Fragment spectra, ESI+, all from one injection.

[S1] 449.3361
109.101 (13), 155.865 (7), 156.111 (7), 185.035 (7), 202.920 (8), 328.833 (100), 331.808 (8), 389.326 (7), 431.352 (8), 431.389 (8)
Ion formula probably C26H45N2O4+. A better scan would help confirm this. tR 12.6 min.

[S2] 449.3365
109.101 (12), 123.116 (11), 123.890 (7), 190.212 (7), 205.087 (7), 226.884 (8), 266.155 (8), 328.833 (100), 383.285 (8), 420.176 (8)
Ion formula probably C26H45N2O4+. A better scan would help confirm this. tR 12.7 min.

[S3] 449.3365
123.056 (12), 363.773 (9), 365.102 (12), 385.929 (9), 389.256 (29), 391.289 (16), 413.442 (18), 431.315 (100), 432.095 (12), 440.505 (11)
Ion formula probably C26H45N2O4+. A better scan would help confirm this. Some main peaks are unassigned, so the spectrum may be mixed. tR 12.8 min.

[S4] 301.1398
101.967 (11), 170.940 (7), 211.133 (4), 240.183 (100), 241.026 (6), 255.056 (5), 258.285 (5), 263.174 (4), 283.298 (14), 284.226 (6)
Ion formula probably C16H22NaO4+. A better scan would help confirm this. tR 12.8 min.

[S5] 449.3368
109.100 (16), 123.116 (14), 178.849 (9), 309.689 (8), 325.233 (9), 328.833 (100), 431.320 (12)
Ion formula probably C26H45N2O4+. A better scan would help confirm this. tR 12.9 min.

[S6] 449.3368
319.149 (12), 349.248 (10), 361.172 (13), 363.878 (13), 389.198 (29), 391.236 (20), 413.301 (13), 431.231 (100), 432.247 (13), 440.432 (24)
Ion formula probably C26H45N2O4+. A better scan would help confirm this. Some main peaks are unassigned, so the spectrum may be mixed. tR 12.9 min.

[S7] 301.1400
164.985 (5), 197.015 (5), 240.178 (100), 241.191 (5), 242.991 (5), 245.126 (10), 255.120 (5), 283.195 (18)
Ion formula probably C16H22NaO4+. A better scan would help confirm this. tR 13.0 min.

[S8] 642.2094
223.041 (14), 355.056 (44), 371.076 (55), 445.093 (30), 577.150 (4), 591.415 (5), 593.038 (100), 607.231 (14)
Reads as siloxane background ion. A better scan would help confirm this. Estimated probability 0.93. tR 13.0 min.

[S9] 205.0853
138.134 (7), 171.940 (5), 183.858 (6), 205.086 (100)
Ion formula probably C12H13O3+. A better scan would help confirm this. tR 13.0 min.

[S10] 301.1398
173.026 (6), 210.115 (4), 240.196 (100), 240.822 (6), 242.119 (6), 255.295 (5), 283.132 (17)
Ion formula probably C16H22NaO4+. A better scan would help confirm this. tR 13.1 min.

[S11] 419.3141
123.042 (5), 149.023 (100, C8H5O3+), 419.310 (23)
[M+H]+ of C26H42O4; a weak lead is Diisononyl phthalate, CC(C)CCCCCCOC(=O)c1ccccc1C(=O)OCCCCCCC(C)C or something close to it. Estimated probability 0.61. tR 13.3 min.
Ranked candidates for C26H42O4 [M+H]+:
  Diisononyl phthalate, CC(C)CCCCCCOC(=O)c1ccccc1C(=O)OCCCCCCC(C)C 0.61
  Octyl decyl phthalate, CCCCCCCCCCOC(=O)c1ccccc1C(=O)OCCCCCCCC 0.03
  Dinonyl phthalate, CCCCCCCCCOC(=O)c1ccccc1C(=O)OCCCCCCCCC 0.03
  none of these 0.33

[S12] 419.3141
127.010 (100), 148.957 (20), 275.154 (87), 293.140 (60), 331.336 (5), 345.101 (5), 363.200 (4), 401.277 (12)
The ion is C26H43O4+. A better scan would help confirm this. Some main peaks are unassigned, so the spectrum may be mixed. tR 13.3 min.

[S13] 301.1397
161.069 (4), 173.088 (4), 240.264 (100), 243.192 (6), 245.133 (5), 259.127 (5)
The ion is C16H22NaO4+. This ion alone may not settle the call. tR 13.4 min.

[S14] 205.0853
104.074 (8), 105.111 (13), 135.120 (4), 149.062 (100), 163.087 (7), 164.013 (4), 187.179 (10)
Ion formula probably C12H13O3+. A better scan would help confirm this. Some main peaks are unassigned, so the spectrum may be mixed. tR 13.6 min.

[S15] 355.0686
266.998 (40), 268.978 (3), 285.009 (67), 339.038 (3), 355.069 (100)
Reads as siloxane background ion. Estimated probability 0.95. tR 13.6 min.

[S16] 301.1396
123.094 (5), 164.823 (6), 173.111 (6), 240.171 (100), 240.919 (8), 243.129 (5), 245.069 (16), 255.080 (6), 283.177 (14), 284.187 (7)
The ion is C16H22NaO4+. This ion alone may not settle the call. tR 13.6 min.

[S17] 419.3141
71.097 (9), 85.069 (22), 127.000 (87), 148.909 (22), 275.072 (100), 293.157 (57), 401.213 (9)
Ion formula probably C26H43O4+. A better scan would help confirm this. Some main peaks are unassigned, so the spectrum may be mixed. tR 13.6 min.

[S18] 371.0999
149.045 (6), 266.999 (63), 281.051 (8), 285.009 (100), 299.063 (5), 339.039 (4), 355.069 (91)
Reads as siloxane background ion. A better scan would help confirm this. Estimated probability 0.88. tR 13.7 min.

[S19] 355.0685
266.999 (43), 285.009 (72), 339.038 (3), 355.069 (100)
Reads as siloxane background ion. Estimated probability 0.95. tR 13.8 min.

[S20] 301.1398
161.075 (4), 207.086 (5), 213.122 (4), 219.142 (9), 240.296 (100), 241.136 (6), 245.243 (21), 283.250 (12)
Ion formula probably C16H22NaO4+. This ion alone may not settle the call. tR 13.8 min.

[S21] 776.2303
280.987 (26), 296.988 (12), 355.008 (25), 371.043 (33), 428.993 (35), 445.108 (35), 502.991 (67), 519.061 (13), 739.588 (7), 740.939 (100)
Reads as siloxane background ion. A better scan would help confirm this. Estimated probability 0.93. tR 13.8 min.

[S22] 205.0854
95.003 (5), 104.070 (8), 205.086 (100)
The ion is C12H13O3+. A better scan would help confirm this. tR 13.9 min.

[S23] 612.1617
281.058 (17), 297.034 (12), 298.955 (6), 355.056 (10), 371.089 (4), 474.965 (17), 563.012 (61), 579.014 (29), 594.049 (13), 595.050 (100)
Reads as siloxane background ion. A better scan would help confirm this. Estimated probability 0.93. tR 13.9 min.

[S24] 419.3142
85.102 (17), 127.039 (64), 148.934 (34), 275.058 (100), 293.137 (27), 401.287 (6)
Ion formula probably C26H43O4+. A better scan would help confirm this. Some main peaks are unassigned, so the spectrum may be mixed. tR 13.9 min.

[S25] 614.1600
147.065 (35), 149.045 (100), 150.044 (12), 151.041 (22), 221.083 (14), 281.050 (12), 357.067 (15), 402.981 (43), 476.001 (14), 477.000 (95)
Reads as siloxane background ion. Estimated probability 0.95. tR 14.0 min.

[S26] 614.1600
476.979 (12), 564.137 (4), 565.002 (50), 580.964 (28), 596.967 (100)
Reads as siloxane background ion. A better scan would help confirm this. Estimated probability 0.93. tR 14.0 min.

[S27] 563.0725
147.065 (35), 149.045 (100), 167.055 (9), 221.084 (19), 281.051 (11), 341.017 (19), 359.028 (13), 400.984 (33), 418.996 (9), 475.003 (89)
Reads as siloxane background ion. Estimated probability 0.95. tR 14.0 min.

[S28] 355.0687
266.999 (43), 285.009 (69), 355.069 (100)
Reads as siloxane background ion. Estimated probability 0.95. tR 14.0 min.

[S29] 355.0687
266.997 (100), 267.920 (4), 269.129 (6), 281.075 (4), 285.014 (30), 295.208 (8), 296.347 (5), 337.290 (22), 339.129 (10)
Reads as siloxane background ion. A better scan would help confirm this. Estimated probability 0.93. tR 14.0 min.

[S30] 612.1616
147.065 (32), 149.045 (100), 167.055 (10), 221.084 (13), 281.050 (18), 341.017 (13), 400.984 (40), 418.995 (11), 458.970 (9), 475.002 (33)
Reads as siloxane background ion. Estimated probability 0.95. tR 14.1 min.

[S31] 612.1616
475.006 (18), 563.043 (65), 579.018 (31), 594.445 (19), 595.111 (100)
Reads as siloxane background ion. A better scan would help confirm this. Estimated probability 0.93. tR 14.1 min.

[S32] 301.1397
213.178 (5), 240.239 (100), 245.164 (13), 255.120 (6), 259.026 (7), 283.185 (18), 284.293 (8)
The ion is C16H22NaO4+. This ion alone may not settle the call. tR 14.3 min.

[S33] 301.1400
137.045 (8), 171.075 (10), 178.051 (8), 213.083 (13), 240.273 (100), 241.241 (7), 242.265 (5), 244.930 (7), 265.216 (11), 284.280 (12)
The ion is C16H22NaO4+. This ion alone may not settle the call. tR 14.5 min.

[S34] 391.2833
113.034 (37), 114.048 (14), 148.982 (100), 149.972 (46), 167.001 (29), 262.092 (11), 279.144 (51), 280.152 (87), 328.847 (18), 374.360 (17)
Ion formula probably C24H39O4+. A better scan would help confirm this. Some main peaks are unassigned, so the spectrum may be mixed. tR 14.5 min.

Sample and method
MS platform: LTQ Velos ETD
Run type: blank
Method: LC-MS/MS lipidomics, positive mode
Study: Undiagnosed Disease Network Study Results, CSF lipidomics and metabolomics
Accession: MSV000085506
